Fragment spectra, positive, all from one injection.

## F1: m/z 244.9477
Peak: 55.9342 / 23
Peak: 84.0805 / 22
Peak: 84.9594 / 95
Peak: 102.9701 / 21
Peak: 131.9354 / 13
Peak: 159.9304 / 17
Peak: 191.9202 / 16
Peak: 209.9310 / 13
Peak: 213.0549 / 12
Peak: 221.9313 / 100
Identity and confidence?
Reads as inorganic or metal-containing ion. RT 0.7 min.

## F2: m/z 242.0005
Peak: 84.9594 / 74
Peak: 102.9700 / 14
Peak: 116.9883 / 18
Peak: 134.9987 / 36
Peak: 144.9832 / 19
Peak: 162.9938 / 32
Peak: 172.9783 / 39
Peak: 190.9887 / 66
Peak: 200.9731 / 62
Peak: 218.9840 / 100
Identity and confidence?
Ion formula probably C13H5ClNO2+. Another ion of the same compound would help confirm this. RT 0.7 min.

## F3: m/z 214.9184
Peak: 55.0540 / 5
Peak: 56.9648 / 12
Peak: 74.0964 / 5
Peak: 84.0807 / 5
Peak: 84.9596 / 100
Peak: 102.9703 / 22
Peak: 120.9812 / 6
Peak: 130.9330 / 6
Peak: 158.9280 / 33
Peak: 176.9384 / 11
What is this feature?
Reads as inorganic or metal-containing ion. RT 0.7 min.

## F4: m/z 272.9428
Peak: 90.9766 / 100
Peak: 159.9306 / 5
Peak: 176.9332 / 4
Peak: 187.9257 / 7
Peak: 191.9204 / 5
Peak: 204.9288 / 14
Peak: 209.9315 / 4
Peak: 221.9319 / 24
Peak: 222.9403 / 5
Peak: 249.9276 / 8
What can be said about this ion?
Reads as inorganic or metal-containing ion. RT 0.7 min.

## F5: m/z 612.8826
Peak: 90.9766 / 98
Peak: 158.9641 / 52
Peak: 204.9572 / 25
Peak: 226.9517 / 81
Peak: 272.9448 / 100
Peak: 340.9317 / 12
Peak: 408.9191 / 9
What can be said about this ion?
Reads as inorganic or metal-containing ion. RT 0.7 min.

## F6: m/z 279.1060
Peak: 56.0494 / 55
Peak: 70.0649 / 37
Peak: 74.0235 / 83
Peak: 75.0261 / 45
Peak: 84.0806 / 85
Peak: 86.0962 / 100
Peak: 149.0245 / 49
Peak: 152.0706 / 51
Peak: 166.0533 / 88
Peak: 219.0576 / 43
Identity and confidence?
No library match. No formula scored well. Small ions: 152.0706 C8H10NO2+, 86.0962 C5H12N+, 84.0806 C5H10N+, 74.0235 C2H4NO2+, 70.0649 C4H8N+, 56.0494 C3H6N+. RT 0.9 min.

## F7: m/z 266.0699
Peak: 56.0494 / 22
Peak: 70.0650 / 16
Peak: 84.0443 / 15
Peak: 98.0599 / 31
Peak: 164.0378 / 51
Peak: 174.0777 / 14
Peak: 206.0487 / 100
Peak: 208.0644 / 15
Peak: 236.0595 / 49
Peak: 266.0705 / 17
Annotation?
Likely formula C9H15NO6S ([M+H]+, ion C9H16NO6S+). RT 0.9 min.
Assigned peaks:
- 56.0494: C3H6N+
- 70.0650: C4H8N+ (loss of C5H8O6S)
- 84.0443: C4H6NO+ (loss of C5H10O5S)
- 98.0599: C5H8NO+ (loss of C4H8O5S)
- 164.0378: C5H10NO3S+ (loss of C4H6O3)
- 206.0487: C7H12NO4S+ (loss of C2H4O2)
- 208.0644: C7H14NO4S+ (loss of C2H2O2)
- 236.0595: C8H14NO5S+ (loss of CH2O)
- 266.0705: C9H16NO6S+ precursor

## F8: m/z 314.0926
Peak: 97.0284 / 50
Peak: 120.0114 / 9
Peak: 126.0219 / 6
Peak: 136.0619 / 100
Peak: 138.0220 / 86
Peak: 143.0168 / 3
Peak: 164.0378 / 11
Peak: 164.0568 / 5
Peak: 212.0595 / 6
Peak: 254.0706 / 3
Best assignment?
[M+H]+ of C11H15N5O4S, probably 5'-Deoxy-5'-(methylsulfinyl)adenosine, C[S+]([O-])CC1OC(n2cnc3c(N)ncnc32)C(O)C1O. RT 0.9 min.
Assigned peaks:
- 97.0284: C5H5O2+
- 120.0114: C3H6NO2S+ (loss of C8H10N4O2)
- 126.0219: C2H8NO3S+ (loss of C9H8N4O)
- 136.0619: C5H6N5+ protonated adenine
- 138.0220: C3H8NO3S+ (loss of C8H8N4O)
- 164.0378: C5H10NO3S+ (loss of C6H6N4O)
- 164.0568: C6H6N5O+ (loss of C5H10O3S)
- 212.0595: C7H10N5OS+ (loss of C4H6O3)
Chance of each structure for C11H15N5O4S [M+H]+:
- 5'-Deoxy-5'-(methylsulfinyl)adenosine, C[S+]([O-])CC1OC(n2cnc3c(N)ncnc32)C(O)C1O (0.71)
- something else (0.29)

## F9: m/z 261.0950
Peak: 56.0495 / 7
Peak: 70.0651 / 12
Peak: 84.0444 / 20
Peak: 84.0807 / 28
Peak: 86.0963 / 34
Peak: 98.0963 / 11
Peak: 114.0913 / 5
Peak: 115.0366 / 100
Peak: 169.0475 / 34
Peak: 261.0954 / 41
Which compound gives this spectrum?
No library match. No formula scored well. Neutral losses: C6H10O4 to 115.0366. Small ions: 114.0913 C6H12NO+, 98.0963 C6H12N+, 86.0963 C5H12N+, 84.0807 C5H10N+, 84.0444 C4H6NO+, 70.0651 C4H8N+, 56.0495 C3H6N+. RT 0.9 min.

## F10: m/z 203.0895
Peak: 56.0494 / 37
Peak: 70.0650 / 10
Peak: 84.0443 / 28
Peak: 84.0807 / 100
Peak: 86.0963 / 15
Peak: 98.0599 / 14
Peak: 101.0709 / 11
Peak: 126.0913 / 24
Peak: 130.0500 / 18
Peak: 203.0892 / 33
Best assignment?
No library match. No formula scored well. Small ions: 130.0500 C5H8NO3+, 126.0913 C7H12NO+, 101.0709 C4H9N2O+, 98.0599 C5H8NO+, 84.0807 C5H10N+, 84.0443 C4H6NO+, 70.0650 C4H8N+, 56.0494 C3H6N+. RT 0.9 min.

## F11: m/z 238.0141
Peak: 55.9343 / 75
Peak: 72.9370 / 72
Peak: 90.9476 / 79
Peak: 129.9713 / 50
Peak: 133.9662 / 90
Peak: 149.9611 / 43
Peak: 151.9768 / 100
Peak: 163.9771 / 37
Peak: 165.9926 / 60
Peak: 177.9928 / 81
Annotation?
Reads as inorganic or metal-containing ion. RT 1.0 min.

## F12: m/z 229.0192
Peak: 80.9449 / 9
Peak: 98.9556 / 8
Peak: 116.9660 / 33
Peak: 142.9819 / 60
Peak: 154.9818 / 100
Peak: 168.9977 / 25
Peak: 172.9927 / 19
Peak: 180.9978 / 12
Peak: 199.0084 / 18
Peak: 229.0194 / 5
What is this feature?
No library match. No formula scored well. Neutral losses: CH2O to 199.0084, C2H4O2 to 168.9977. RT 1.0 min.

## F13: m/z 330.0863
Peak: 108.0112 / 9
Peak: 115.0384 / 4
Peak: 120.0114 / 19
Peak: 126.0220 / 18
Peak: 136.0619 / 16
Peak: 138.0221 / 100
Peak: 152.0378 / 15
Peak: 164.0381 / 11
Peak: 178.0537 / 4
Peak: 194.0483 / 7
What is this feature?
Ion formula probably C10H20NO9S+. Another ion of the same compound would help confirm this. RT 1.1 min.
Assigned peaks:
- 108.0112: C2H6NO2S+
- 120.0114: C3H6NO2S+
- 126.0220: C2H8NO3S+
- 138.0221: C3H8NO3S+ (loss of C7H12O6)
- 152.0378: C4H10NO3S+ (loss of C6H10O6)
- 164.0381: C5H10NO3S+ (loss of C5H10O6)
- 178.0537: C6H12NO3S+ (loss of C4H8O6)
- 194.0483: C6H12NO4S+ (loss of C4H8O5)

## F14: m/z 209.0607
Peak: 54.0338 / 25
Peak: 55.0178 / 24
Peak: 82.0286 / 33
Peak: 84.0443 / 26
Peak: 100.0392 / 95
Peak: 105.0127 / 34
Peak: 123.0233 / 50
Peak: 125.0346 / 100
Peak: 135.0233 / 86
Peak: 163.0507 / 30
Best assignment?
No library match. No formula scored well. Small ions: 100.0392 C4H6NO2+, 84.0443 C4H6NO+, 55.0178 C3H3O+, 54.0338 C3H4N+. RT 1.1 min.

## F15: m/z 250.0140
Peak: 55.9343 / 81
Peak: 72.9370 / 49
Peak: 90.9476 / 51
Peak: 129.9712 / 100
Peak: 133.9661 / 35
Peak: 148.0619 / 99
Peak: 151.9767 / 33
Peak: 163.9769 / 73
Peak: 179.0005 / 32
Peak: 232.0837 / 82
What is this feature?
Reads as inorganic or metal-containing ion. RT 1.1 min.

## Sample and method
Source: Streptomyces coelicolor
Instrument: Orbitrap ID-X
Study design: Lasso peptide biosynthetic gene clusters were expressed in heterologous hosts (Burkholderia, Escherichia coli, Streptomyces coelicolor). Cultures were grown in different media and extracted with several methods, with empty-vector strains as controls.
This injection: method: Orbitrap ID-X LC-MS/MS; extract: butanol
Dataset: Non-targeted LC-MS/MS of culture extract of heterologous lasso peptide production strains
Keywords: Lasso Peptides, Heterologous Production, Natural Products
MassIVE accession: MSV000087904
